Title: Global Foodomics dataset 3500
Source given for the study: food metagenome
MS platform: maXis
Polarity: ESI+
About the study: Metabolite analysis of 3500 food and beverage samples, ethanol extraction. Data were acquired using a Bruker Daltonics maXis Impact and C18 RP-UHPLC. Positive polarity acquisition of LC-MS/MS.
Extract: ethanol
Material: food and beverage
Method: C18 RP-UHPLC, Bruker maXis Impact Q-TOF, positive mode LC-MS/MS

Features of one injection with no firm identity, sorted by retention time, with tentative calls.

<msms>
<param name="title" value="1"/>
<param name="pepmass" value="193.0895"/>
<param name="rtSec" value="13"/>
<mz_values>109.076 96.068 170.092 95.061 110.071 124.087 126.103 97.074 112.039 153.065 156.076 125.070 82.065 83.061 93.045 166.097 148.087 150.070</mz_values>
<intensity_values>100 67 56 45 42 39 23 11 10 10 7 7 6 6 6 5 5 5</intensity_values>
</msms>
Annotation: No formula scored well. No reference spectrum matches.

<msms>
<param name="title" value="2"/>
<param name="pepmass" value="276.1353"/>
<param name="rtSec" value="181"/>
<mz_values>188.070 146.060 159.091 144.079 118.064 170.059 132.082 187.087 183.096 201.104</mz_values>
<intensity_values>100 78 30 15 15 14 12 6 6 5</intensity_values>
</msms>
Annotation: [M+H]+ of C14H17N3O3; a weak lead is Alanyl-tryptophan, CC(N)C(=O)NC(Cc1c[nH]c2ccccc12)C(=O)O or something close to it. Likely class: Carboxylic acids and derivatives.
Possible structures for C14H17N3O3 [M+H]+ (probability): 0.53 Alanyl-tryptophan, CC(N)C(=O)NC(Cc1c[nH]c2ccccc12)C(=O)O; 0.47 none of these
Peaks: m/z 118.064 C8H8N+; m/z 146.060 C9H8NO+; m/z 159.091 C10H11N2+; m/z 170.059 C11H8NO+; m/z 187.087 C11H11N2O+ loss of C3H7NO2; m/z 188.070 C11H10NO2+ loss of C3H8N2O

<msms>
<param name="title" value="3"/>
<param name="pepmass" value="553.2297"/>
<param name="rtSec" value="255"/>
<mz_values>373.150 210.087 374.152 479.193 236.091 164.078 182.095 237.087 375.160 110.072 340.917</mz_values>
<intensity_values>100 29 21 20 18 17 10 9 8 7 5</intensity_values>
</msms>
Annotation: By mass alone: 110.072 C5H8N3+. Tentative formulas, best first: C28H33N4O8+ 0.12. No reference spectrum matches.

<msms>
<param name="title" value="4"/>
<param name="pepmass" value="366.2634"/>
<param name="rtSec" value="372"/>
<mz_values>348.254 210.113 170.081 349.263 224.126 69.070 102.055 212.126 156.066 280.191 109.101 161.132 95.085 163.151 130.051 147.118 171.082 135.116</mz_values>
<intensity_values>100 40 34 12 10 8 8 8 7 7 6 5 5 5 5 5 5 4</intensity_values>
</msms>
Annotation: Ion C21H36NO4+, likely [M+H]+ of C21H35NO4; structure open.
Peaks: m/z 69.070 C5H9+; m/z 95.085 C7H11+; m/z 102.055 C4H8NO2+; m/z 109.101 C8H13+; m/z 135.116 C10H15+; m/z 156.066 C7H10NO3+; m/z 161.132 C12H17+; m/z 170.081 C8H12NO3+; m/z 210.113 C11H16NO3+; m/z 348.254 C21H34NO3+ loss of H2O

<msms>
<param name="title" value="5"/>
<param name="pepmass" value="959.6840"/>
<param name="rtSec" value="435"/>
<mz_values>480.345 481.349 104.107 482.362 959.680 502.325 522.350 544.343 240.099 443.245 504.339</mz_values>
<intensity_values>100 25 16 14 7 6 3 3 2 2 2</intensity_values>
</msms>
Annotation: Ion formula probably C48H101N2O12P2+.
Peaks: m/z 104.107 C5H14NO+; m/z 482.362 C31H48NO3+; m/z 959.680 C48H101N2O12P2+ precursor

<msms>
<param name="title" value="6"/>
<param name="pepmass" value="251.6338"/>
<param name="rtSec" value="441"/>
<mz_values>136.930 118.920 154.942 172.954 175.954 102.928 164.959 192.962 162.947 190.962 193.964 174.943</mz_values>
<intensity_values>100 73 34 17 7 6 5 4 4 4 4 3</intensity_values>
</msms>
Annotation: Likely inorganic or metal-containing ion.

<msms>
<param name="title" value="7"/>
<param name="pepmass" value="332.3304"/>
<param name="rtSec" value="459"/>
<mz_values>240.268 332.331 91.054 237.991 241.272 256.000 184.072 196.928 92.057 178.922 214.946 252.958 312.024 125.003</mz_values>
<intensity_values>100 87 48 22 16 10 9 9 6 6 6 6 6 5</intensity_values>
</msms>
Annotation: By mass alone: 91.054 C7H7+. Tentative formulas, best first: C23H42N+ 0.10. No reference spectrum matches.
